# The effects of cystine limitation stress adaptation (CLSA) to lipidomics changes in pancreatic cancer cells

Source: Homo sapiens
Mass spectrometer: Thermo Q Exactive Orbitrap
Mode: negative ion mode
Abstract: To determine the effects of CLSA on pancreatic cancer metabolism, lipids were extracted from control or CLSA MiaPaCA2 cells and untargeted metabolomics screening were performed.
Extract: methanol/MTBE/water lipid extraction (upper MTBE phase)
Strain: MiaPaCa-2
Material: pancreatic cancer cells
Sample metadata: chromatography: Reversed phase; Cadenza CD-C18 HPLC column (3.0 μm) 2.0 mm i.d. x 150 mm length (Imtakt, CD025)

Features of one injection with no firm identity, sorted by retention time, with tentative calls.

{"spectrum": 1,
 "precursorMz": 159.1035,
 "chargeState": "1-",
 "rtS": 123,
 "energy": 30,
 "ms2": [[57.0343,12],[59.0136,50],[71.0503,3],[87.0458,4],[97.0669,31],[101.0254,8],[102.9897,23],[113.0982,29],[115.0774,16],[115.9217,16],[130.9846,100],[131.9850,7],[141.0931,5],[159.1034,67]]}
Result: Best ion formula, uncertain: C8H15O3-. The spectrum may be mixed.

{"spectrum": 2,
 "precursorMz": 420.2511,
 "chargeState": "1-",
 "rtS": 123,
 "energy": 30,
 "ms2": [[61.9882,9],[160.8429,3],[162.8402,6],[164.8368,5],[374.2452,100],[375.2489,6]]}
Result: Best ion formula, uncertain: C22H34N3O5-. (p = 0.66).
Annotated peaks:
- 374.2452 C21H32N3O3- loss of CH2O2

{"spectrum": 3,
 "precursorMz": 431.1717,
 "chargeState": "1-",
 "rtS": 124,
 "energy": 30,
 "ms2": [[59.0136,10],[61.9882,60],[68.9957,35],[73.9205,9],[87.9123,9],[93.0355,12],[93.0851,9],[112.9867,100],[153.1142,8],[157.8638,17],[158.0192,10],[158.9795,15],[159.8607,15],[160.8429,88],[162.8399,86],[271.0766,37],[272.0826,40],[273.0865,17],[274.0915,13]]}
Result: Best ion formula, uncertain: C23H27O8-. Another ion of the same compound would help confirm this. Some main peaks are unassigned, so the spectrum may be mixed.

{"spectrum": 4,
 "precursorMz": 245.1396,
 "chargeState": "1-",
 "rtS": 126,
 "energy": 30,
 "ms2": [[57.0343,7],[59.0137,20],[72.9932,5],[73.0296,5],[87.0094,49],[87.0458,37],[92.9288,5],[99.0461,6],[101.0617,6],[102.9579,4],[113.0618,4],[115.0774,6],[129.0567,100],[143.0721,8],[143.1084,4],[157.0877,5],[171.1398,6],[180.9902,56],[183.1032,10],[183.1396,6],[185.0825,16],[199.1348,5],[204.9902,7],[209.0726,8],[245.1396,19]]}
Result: Best ion formula, uncertain: C12H21O5-. (p = 0.69) The spectrum may be mixed.
Annotated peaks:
- 57.0343 C3H5O- loss of C9H16O4
- 59.0137 C2H3O2- loss of C10H18O3
- 72.9932 C2HO3- loss of C10H20O2
- 73.0296 C3H5O2- loss of C9H16O3
- 87.0094 C3H3O3- loss of C9H18O2
- 87.0458 C4H7O2- loss of C8H14O3
- 99.0461 C5H7O2- loss of C7H14O3
- 101.0617 C5H9O2- loss of C7H12O3
- 113.0618 C6H9O2- loss of C6H12O3
- 115.0774 C6H11O2- loss of C6H10O3
- 129.0567 C6H9O3- loss of C6H12O2
- 143.0721 C7H11O3- loss of C5H10O2
- 143.1084 C8H15O2- loss of C4H6O3
- 157.0877 C8H13O3- loss of C4H8O2
- 171.1398 C10H19O2- loss of C2H2O3
- 183.1032 C10H15O3- loss of C2H6O2
- 183.1396 C11H19O2- loss of CH2O3
- 185.0825 C9H13O4- loss of C3H8O
- 199.1348 C11H19O3- loss of CH2O2
- 245.1396 precursor

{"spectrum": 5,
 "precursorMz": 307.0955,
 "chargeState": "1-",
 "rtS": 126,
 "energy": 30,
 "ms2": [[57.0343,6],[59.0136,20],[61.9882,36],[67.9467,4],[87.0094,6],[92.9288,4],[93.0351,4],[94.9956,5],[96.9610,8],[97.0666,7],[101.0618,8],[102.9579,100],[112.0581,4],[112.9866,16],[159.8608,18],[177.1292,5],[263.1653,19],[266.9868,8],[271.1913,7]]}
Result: Low-mass fragments fit 97.0666 C6H9O-, 87.0094 C3H3O3-, 59.0136 C2H3O2-, 57.0343 C3H5O-. Formula: undetermined. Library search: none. The spectrum may be mixed.

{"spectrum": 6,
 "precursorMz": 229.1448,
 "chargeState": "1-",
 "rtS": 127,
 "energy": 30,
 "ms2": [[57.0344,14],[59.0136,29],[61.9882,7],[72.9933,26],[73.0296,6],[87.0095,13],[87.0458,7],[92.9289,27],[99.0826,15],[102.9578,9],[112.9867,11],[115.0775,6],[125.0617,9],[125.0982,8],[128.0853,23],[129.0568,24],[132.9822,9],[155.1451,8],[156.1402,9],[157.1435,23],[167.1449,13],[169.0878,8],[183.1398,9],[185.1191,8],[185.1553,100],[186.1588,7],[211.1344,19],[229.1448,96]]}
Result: Best ion formula, uncertain: C12H21O4-. (p = 0.84).
Annotated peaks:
- 57.0344 C3H5O- loss of C9H16O3
- 59.0136 C2H3O2- loss of C10H18O2
- 72.9933 C2HO3- loss of C10H20O
- 73.0296 C3H5O2- loss of C9H16O2
- 87.0095 C3H3O3- loss of C9H18O
- 87.0458 C4H7O2- loss of C8H14O2
- 99.0826 C6H11O- loss of C6H10O3
- 115.0775 C6H11O2- loss of C6H10O2
- 125.0617 C7H9O2- loss of C5H12O2
- 125.0982 C8H13O- loss of C4H8O3
- 129.0568 C6H9O3- loss of C6H12O
- 155.1451 C10H19O- loss of C2H2O3
- 167.1449 C11H19O- loss of CH2O3
- 169.0878 C9H13O3- loss of C3H8O
- 183.1398 C11H19O2- loss of CH2O2
- 185.1191 C10H17O3- loss of C2H4O
- 185.1553 C11H21O2- loss of CO2
- 211.1344 C12H19O3- loss of H2O
- 229.1448 precursor

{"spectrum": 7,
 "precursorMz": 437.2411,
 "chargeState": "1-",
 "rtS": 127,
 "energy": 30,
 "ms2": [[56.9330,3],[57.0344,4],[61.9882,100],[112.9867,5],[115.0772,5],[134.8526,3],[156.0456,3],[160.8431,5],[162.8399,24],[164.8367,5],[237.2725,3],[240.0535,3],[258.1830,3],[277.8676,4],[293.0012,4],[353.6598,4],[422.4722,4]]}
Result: Formula candidates: C21H33N4O6- (score 0.19, explains 44%). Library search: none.

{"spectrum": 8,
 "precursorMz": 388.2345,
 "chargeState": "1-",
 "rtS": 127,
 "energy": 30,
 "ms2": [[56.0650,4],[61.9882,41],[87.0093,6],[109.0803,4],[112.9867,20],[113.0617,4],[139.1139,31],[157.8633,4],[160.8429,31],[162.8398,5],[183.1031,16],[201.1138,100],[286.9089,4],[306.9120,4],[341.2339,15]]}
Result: Best ion formula, uncertain: C19H34NO7-. (p = 0.51).
Annotated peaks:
- 87.0093 C3H3O3-
- 139.1139 C9H15O-
- 183.1031 C10H15O3-
- 201.1138 C10H17O4- loss of C9H17NO3

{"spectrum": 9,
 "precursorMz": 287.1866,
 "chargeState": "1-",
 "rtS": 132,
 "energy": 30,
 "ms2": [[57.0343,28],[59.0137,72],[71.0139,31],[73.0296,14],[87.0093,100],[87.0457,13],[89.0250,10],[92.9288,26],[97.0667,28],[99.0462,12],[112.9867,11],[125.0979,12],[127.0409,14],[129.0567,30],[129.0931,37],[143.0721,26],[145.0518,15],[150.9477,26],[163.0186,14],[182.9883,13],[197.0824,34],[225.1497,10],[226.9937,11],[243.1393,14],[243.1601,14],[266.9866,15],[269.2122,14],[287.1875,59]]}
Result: Best ion formula, uncertain: C15H27O5-. (p = 0.69).
Annotated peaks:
- 57.0343 C3H5O-
- 59.0137 C2H3O2-
- 71.0139 C3H3O2-
- 73.0296 C3H5O2-
- 87.0093 C3H3O3-
- 87.0457 C4H7O2-
- 89.0250 C3H5O3- loss of C12H22O2
- 97.0667 C6H9O- loss of C9H18O4
- 99.0462 C5H7O2- loss of C10H20O3
- 125.0979 C8H13O- loss of C7H14O4
- 127.0409 C6H7O3- loss of C9H20O2
- 129.0567 C6H9O3- loss of C9H18O2
- 129.0931 C7H13O2- loss of C8H14O3
- 143.0721 C7H11O3- loss of C8H16O2
- 145.0518 C6H9O4- loss of C9H18O
- 225.1497 C13H21O3- loss of C2H6O2
- 243.1601 C13H23O4- loss of C2H4O
- 287.1875 precursor

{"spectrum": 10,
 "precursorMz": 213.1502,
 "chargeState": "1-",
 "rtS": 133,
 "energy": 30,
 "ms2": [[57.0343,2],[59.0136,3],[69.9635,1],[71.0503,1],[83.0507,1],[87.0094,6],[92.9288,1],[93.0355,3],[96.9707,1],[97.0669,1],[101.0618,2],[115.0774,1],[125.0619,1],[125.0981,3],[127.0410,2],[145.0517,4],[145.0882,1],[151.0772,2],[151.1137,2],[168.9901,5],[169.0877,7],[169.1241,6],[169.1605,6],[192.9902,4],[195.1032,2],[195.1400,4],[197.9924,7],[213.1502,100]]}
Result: Best ion formula, uncertain: C12H21O3-. (p = 0.78).
Annotated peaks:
- 57.0343 C3H5O- loss of C9H16O2
- 59.0136 C2H3O2- loss of C10H18O
- 71.0503 C4H7O- loss of C8H14O2
- 83.0507 C5H7O- loss of C7H14O2
- 87.0094 C3H3O3- loss of C9H18
- 93.0355 C6H5O- loss of C6H16O2
- 97.0669 C6H9O- loss of C6H12O2
- 101.0618 C5H9O2- loss of C7H12O
- 115.0774 C6H11O2- loss of C6H10O
- 125.0619 C7H9O2- loss of C5H12O
- 125.0981 C8H13O- loss of C4H8O2
- 127.0410 C6H7O3- loss of C6H14
- 151.0772 C9H11O2- loss of C3H10O
- 151.1137 C10H15O- loss of C2H6O2
- 169.0877 C9H13O3- loss of C3H8
- 169.1241 C10H17O2- loss of C2H4O
- 169.1605 C11H21O- loss of CO2
- 195.1400 C12H19O2- loss of H2O
- 213.1502 precursor

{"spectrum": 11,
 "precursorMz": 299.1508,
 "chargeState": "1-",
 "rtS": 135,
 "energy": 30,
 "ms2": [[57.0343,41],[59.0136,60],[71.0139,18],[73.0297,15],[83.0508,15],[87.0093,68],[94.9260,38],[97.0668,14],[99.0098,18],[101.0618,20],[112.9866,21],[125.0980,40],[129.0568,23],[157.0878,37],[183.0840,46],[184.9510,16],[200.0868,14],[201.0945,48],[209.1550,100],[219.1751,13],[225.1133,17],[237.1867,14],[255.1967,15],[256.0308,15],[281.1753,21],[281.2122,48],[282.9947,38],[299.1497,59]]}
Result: Best ion formula, uncertain: C15H23O6-. (p = 0.55) The spectrum may be mixed.
Annotated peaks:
- 57.0343 C3H5O-
- 59.0136 C2H3O2-
- 71.0139 C3H3O2-
- 73.0297 C3H5O2-
- 83.0508 C5H7O-
- 87.0093 C3H3O3-
- 97.0668 C6H9O-
- 99.0098 C4H3O3-
- 101.0618 C5H9O2- loss of C10H14O4
- 125.0980 C8H13O- loss of C7H10O5
- 129.0568 C6H9O3- loss of C9H14O3
- 157.0878 C8H13O3- loss of C7H10O3
- 209.1550 C13H21O2- loss of C2H2O4
- 225.1133 C12H17O4- loss of C3H6O2
- 299.1497 precursor

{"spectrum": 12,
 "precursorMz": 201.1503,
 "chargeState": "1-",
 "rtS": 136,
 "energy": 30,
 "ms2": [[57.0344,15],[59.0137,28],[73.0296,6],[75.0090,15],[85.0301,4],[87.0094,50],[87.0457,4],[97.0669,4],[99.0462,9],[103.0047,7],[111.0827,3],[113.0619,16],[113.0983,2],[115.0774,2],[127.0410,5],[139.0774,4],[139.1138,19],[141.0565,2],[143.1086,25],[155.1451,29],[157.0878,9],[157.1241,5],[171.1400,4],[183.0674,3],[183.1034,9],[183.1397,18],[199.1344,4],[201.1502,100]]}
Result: Best ion formula, uncertain: C11H21O3-. (p = 0.89) The spectrum may be mixed.
Annotated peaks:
- 57.0344 C3H5O- loss of C8H16O2
- 59.0137 C2H3O2- loss of C9H18O
- 73.0296 C3H5O2- loss of C8H16O
- 75.0090 C2H3O3- loss of C9H18
- 85.0301 C4H5O2- loss of C7H16O
- 87.0094 C3H3O3- loss of C8H18
- 87.0457 C4H7O2- loss of C7H14O
- 97.0669 C6H9O- loss of C5H12O2
- 99.0462 C5H7O2- loss of C6H14O
- 113.0619 C6H9O2- loss of C5H12O
- 113.0983 C7H13O- loss of C4H8O2
- 115.0774 C6H11O2- loss of C5H10O
- 139.0774 C8H11O2- loss of C3H10O
- 139.1138 C9H15O- loss of C2H6O2
- 143.1086 C8H15O2- loss of C3H6O
- 155.1451 C10H19O- loss of CH2O2
- 157.0878 C8H13O3- loss of C3H8
- 157.1241 C9H17O2- loss of C2H4O
- 171.1400 C10H19O2- loss of CH2O
- 183.1397 C11H19O2- loss of H2O
- 201.1502 precursor

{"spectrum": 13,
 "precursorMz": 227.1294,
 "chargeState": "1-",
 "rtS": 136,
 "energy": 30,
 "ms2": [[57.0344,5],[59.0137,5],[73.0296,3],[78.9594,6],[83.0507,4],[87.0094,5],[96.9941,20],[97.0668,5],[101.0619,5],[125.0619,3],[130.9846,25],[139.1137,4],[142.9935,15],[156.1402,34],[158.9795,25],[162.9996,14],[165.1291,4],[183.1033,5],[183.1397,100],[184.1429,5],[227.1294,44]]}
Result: Best ion formula, uncertain: C12H19O4-. (p = 0.89) The spectrum may be mixed.
Annotated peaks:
- 57.0344 C3H5O- loss of C9H14O3
- 59.0137 C2H3O2- loss of C10H16O2
- 87.0094 C3H3O3- loss of C9H16O
- 96.9941 C4HO3- loss of C8H18O
- 97.0668 C6H9O- loss of C6H10O3
- 183.1033 C10H15O3- loss of C2H4O
- 183.1397 C11H19O2- loss of CO2
- 227.1294 precursor

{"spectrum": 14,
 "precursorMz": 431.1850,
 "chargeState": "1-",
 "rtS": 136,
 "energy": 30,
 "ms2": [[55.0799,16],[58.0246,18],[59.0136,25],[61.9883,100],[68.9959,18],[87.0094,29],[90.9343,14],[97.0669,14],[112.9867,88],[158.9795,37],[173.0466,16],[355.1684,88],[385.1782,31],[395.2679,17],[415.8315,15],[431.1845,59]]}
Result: Low-mass fragments fit 87.0094 C3H3O3-, 59.0136 C2H3O2-. Formula: undetermined. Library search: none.

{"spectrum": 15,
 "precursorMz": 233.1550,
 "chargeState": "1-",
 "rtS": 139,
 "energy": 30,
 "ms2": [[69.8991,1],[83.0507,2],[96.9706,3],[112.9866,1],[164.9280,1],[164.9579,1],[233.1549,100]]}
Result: Best ion formula, uncertain: C15H21O2-. This scan alone may not settle the call.

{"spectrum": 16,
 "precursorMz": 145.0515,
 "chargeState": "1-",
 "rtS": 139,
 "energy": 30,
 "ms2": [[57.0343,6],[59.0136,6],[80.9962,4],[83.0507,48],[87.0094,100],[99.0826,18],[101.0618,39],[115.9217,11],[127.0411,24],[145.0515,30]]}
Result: Best ion formula, uncertain: C6H9O4-. (p = 0.90).
Annotated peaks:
- 57.0343 C3H5O- loss of C3H4O3
- 59.0136 C2H3O2- loss of C4H6O2
- 83.0507 C5H7O- loss of CH2O3
- 87.0094 C3H3O3- loss of C3H6O
- 101.0618 C5H9O2- loss of CO2
- 127.0411 C6H7O3- loss of H2O
- 145.0515 precursor

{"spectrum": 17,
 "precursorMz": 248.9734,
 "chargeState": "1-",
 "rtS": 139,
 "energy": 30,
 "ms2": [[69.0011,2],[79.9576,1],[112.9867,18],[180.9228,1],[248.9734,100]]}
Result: Reads as inorganic or metal-containing ion. (p = 0.65)

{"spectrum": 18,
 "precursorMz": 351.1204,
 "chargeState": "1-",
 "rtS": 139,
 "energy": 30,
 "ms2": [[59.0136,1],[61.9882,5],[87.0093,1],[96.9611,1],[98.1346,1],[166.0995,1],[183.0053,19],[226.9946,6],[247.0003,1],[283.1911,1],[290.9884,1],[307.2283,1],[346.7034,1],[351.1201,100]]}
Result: Formula candidates: C16H19N2O7- (score 0.65, explains 56%). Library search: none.

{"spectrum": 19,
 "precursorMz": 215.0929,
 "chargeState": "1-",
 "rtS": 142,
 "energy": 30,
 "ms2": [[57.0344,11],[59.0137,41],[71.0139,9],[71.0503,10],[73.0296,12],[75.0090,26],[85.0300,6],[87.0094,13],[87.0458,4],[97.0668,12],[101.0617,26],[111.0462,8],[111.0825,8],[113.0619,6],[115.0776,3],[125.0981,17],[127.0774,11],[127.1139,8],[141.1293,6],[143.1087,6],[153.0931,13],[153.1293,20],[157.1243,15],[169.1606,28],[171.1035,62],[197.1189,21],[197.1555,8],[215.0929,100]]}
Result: Best ion formula, uncertain: C10H15O5-. (p = 0.84) The spectrum may be mixed.
Annotated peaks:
- 57.0344 C3H5O- loss of C7H10O4
- 59.0137 C2H3O2- loss of C8H12O3
- 71.0139 C3H3O2- loss of C7H12O3
- 71.0503 C4H7O- loss of C6H8O4
- 73.0296 C3H5O2- loss of C7H10O3
- 75.0090 C2H3O3- loss of C8H12O2
- 85.0300 C4H5O2- loss of C6H10O3
- 87.0094 C3H3O3- loss of C7H12O2
- 87.0458 C4H7O2- loss of C6H8O3
- 97.0668 C6H9O- loss of C4H6O4
- 101.0617 C5H9O2- loss of C5H6O3
- 111.0462 C6H7O2- loss of C4H8O3
- 111.0825 C7H11O- loss of C3H4O4
- 113.0619 C6H9O2- loss of C4H6O3
- 125.0981 C8H13O- loss of C2H2O4
- 127.0774 C7H11O2- loss of C3H4O3
- 127.1139 C8H15O- loss of C2O4
- 143.1087 C8H15O2- loss of C2O3
- 153.0931 C9H13O2- loss of CH2O3
- 171.1035 C9H15O3- loss of CO2
- 215.0929 precursor
